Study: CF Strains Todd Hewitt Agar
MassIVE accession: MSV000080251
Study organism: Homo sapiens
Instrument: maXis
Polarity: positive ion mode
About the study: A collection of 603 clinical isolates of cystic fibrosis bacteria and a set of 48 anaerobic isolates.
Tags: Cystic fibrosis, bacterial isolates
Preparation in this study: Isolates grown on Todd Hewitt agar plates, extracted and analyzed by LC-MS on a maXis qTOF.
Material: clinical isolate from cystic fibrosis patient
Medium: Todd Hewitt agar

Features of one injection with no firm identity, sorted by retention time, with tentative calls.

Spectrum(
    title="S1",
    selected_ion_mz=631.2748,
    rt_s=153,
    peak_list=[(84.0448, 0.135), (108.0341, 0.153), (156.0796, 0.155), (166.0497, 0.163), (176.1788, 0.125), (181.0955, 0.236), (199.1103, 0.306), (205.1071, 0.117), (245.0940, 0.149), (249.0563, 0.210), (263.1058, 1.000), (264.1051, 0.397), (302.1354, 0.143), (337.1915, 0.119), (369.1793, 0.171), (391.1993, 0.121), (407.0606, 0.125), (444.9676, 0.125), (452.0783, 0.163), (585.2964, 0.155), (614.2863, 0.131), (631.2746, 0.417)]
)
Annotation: C26H43N6O10S+; most likely C26H42N6O10S as [M+H]+. No structure assigned. A better scan would help confirm this.
Chance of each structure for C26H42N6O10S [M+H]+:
- CS(=O)CCC(NC(=O)C1CCCN1C(=O)C(CCC(=O)O)NC(=O)C(CCCCN)NC(=O)C1CCC(=O)N1)C(=O)O (in silico) (0.17)
- not listed (0.83)

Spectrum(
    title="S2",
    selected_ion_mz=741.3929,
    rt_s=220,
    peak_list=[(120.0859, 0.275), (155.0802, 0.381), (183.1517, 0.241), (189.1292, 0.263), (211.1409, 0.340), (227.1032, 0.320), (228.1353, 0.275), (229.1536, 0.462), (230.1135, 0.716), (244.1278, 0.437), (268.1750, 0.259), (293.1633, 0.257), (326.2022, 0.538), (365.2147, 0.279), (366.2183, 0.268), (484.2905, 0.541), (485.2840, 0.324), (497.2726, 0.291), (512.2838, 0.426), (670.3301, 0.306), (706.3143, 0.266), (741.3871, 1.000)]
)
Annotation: Tentatively CCC(C)C(NC(=O)C1CCCN1C(=O)CNC(=O)C1CCCN1C(=O)C(N)Cc1ccccc1)C(=O)N1CCCC1C(=O)NC(CC(N)=O)C(=O)O or a related isomer (C36H52N8O9, [M+H]+). A better scan would help confirm this.
Chance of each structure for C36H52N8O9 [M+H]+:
- CCC(C)C(NC(=O)C1CCCN1C(=O)CNC(=O)C1CCCN1C(=O)C(N)Cc1ccccc1)C(=O)N1CCCC1C(=O)NC(CC(N)=O)C(=O)O (0.57)
- not listed (0.43)

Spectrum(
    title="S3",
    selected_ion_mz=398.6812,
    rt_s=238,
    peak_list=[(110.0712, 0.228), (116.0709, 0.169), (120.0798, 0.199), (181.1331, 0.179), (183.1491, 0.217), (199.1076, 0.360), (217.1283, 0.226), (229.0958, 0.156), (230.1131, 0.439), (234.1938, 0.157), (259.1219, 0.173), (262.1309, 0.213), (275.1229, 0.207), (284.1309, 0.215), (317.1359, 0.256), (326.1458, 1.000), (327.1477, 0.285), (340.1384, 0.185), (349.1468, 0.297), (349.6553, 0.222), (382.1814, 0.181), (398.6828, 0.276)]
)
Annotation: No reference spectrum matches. No confident formula. By mass alone: 116.0709 C5H10NO2+.

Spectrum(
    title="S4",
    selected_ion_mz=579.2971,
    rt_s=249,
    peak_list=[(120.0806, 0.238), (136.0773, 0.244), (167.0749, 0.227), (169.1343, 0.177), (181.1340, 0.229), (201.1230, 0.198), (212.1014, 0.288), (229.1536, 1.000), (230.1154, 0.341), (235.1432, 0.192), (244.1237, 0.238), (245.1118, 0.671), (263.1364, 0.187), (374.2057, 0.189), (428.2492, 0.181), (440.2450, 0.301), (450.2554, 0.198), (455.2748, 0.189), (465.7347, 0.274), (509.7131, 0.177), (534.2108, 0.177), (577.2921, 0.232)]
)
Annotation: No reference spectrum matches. No confident formula. Losses from the precursor: C5H7NO3 to 450.2554. By mass alone: 169.1343 C9H17N2O+, 120.0806 C8H10N+.

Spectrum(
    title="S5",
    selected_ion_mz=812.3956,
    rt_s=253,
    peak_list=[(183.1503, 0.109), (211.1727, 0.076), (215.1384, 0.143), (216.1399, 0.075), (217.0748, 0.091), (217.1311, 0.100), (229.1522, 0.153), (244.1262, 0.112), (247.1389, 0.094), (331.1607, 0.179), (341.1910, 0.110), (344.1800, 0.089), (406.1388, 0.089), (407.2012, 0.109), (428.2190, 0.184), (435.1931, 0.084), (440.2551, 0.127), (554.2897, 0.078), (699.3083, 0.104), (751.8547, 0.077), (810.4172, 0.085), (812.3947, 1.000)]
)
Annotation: Best ion formula, uncertain: C41H55N7NaO9+. This ion alone may not settle the call.

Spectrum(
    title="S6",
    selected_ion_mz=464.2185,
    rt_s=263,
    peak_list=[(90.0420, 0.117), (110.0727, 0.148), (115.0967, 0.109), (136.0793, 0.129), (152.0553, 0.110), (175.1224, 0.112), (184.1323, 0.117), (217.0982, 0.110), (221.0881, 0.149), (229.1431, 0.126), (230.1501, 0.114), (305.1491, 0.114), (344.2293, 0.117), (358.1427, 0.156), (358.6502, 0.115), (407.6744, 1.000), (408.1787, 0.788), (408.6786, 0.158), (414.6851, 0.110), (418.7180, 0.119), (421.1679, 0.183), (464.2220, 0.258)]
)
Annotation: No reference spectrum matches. No confident formula. By mass alone: 115.0967 C4H11N4+.

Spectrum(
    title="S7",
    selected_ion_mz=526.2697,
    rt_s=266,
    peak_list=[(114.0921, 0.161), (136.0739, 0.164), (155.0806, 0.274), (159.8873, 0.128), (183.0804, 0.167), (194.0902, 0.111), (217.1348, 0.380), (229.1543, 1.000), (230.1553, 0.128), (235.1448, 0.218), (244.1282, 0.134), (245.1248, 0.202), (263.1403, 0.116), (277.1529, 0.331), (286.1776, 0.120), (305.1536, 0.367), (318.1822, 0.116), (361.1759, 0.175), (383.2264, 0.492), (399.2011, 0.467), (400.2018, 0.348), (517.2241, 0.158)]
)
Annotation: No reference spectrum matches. No confident formula. By mass alone: 114.0921 C6H12NO+.

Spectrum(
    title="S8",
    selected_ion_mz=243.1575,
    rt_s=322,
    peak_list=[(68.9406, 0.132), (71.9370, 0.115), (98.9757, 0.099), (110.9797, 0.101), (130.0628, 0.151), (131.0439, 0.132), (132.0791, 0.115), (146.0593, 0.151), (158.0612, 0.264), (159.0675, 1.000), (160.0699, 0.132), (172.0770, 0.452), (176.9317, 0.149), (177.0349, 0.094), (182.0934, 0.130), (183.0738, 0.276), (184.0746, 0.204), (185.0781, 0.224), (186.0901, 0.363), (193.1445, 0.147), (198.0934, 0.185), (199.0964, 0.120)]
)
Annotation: Best ion formula, uncertain: C16H20NO+. What was isolated is the M+1 isotope of that ion.

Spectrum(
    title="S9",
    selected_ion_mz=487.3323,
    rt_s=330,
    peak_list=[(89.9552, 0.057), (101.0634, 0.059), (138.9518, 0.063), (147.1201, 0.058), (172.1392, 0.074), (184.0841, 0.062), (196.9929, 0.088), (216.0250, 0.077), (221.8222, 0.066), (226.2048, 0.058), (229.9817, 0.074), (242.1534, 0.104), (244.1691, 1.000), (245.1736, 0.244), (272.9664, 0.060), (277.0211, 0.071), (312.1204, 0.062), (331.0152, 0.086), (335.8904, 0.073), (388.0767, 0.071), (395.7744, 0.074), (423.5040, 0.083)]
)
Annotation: Assigned ions: 244.1691 C16H22NO+, 242.1534 C16H20NO+. Best ion formula, uncertain: C32H43N2O2+.

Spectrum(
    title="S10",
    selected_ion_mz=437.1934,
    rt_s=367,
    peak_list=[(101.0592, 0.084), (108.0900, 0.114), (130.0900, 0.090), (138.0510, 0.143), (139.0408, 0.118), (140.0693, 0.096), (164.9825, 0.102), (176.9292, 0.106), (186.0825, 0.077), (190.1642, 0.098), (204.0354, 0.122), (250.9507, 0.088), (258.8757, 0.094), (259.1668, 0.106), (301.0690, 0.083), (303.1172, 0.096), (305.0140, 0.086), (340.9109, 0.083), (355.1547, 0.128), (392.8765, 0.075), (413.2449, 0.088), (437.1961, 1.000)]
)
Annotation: Ion formula C24H30NaO6+; adduct and structure open. This ion alone may not settle the call.

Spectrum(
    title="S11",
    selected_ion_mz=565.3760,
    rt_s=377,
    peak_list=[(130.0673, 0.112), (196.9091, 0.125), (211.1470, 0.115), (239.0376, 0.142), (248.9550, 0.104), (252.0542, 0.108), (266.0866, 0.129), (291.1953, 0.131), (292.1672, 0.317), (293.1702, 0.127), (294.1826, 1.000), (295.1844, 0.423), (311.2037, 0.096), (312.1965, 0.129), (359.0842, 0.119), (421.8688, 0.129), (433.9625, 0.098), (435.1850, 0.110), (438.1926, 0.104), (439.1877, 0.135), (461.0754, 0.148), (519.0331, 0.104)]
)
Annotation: Best ion formula, uncertain: C36H50N2NaO2+. This ion alone may not settle the call.

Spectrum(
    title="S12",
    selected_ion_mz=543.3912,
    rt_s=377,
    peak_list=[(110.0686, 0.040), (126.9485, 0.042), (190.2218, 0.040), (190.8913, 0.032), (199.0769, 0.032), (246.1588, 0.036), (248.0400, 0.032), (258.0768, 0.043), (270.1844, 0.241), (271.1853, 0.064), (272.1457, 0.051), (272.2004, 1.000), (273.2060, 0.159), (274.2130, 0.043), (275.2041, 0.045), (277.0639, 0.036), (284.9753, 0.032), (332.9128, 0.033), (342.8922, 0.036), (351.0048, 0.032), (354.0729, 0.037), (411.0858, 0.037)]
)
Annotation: Assigned ions: 272.2004 C18H26NO+, 270.1844 C18H24NO+. Best ion formula, uncertain: C36H51N2O2+.

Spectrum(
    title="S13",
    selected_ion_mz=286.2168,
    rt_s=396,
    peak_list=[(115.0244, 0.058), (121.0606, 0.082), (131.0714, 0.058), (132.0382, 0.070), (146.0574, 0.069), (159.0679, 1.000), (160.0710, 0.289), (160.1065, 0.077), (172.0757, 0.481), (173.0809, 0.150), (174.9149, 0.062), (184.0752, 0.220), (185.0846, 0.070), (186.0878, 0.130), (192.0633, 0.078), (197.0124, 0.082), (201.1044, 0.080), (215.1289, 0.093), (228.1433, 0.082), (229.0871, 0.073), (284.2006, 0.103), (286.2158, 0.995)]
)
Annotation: C19H28NO+; most likely C19H27NO as [M+H]+. No structure assigned. A better scan would help confirm this.
Chance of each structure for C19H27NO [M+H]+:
- 2-Decyl-1H-quinolin-4-one, CCCCCCCCCCc1cc(=O)c2ccccc2[nH]1 (0.32)
- not listed (0.68)

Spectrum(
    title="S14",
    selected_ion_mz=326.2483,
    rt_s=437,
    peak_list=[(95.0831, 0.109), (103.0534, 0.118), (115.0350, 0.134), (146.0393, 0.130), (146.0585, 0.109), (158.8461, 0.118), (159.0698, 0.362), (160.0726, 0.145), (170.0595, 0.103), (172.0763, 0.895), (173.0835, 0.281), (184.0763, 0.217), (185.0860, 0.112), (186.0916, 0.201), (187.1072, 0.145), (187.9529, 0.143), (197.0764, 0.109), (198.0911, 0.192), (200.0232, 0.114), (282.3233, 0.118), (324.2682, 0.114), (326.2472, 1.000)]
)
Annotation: C22H32NO+; most likely C22H31NO as [M+H]+. No structure assigned.
Chance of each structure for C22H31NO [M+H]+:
- 3-[(E)-dodec-1-enyl]-2-methyl-1H-quinolin-4-one, CCCCCCCCCCC=Cc1c(C)[nH]c2ccccc2c1=O (0.10)
- 2-[(Z)-dodec-7-enyl]-1-methylquinolin-4-one, CCCCC=CCCCCCCc1cc(=O)c2ccccc2n1C (0.05)
- 2-[(Z)-dodec-5-enyl]-1-methylquinolin-4-one, CCCCCCC=CCCCCc1cc(=O)c2ccccc2n1C (0.04)
- 2-[(E)-tridec-4-enyl]-1H-quinolin-4-one, CCCCCCCCC=CCCCc1cc(=O)c2ccccc2[nH]1 (0.03)
- not listed (0.78)

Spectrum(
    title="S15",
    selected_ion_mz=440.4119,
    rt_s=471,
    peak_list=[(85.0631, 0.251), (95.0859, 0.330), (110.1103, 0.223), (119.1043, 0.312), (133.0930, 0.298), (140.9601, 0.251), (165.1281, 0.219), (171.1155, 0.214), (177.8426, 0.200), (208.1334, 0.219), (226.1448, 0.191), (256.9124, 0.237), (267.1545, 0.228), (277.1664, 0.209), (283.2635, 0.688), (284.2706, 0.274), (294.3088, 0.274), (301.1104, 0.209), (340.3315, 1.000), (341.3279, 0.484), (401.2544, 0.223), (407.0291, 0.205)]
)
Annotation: Best ion formula, uncertain: C27H54NO3+. A better scan would help confirm this. Some main peaks are unassigned, so the spectrum may be mixed.

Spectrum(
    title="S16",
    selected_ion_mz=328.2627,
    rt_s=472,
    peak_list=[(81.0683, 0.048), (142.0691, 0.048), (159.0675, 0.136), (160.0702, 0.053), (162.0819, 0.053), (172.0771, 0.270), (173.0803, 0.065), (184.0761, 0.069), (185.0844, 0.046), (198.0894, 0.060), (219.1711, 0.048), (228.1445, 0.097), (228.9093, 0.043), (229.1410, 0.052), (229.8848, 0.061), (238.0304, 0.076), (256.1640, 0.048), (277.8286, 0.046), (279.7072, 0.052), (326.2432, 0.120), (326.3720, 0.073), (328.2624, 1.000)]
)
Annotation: Best ion formula, uncertain: C22H34NO+.

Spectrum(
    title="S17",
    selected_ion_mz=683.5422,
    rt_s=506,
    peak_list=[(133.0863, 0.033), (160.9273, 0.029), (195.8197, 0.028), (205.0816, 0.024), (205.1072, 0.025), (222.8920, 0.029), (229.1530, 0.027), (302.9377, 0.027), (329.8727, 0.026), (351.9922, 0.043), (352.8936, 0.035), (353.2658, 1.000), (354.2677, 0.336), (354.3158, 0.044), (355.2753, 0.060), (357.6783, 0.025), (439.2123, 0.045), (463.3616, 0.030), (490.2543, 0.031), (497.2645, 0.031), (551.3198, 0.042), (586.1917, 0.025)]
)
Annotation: Ion formula C38H76NaO8+; adduct and structure open. A better scan would help confirm this.

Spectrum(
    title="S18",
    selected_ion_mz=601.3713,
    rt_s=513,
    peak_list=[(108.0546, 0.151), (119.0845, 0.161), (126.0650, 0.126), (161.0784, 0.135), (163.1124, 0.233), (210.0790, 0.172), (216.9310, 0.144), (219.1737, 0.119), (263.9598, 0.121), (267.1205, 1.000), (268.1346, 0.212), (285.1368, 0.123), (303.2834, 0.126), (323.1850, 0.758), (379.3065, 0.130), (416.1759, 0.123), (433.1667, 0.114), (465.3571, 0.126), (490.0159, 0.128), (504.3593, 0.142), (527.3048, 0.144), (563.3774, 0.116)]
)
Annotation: C35H53O8+; most likely C35H52O8 as [M+H]+. No structure assigned. A better scan would help confirm this.

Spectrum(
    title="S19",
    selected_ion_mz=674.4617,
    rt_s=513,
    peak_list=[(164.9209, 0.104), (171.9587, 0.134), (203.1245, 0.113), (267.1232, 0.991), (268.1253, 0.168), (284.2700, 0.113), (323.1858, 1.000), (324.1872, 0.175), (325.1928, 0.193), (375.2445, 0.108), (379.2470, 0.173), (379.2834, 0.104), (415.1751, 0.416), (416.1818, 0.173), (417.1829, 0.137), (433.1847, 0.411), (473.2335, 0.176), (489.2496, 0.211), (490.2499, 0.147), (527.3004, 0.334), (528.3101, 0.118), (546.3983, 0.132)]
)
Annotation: Best ion formula, uncertain: C39H64NO8+. This ion alone may not settle the call.

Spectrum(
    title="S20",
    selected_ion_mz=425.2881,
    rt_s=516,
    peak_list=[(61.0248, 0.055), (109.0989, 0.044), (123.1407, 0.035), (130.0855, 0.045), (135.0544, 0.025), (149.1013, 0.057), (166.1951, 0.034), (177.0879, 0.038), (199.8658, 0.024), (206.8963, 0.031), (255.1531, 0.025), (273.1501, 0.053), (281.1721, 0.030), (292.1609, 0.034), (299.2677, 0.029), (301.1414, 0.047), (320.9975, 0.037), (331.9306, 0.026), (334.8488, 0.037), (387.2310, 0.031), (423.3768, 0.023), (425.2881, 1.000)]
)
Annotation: Best ion formula, uncertain: C22H42NaO6+. A better scan would help confirm this.

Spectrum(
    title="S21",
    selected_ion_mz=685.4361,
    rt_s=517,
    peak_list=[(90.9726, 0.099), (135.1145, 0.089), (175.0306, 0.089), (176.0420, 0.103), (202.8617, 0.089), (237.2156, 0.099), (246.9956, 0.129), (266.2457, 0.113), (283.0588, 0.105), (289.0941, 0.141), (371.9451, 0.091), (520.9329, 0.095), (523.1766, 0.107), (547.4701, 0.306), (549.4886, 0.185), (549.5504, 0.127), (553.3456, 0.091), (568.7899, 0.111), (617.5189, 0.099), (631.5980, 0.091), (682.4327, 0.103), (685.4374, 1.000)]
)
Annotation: Best ion formula, uncertain: C42H63NaO4P+. This ion alone may not settle the call.

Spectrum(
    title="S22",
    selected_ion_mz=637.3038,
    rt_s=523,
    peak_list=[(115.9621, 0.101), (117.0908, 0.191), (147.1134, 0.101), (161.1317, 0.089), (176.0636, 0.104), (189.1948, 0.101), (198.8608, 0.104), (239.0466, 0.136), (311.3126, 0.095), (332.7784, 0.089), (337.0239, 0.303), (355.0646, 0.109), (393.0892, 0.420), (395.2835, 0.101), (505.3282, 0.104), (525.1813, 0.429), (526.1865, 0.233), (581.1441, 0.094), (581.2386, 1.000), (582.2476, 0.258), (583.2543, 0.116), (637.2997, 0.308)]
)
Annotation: Fragments: 581.2386 C19H38N6NaO13+, 176.0636 C3H11N3NaO4+, 117.0908 C6H13O2+. Best ion formula, uncertain: C23H46N6NaO13+.
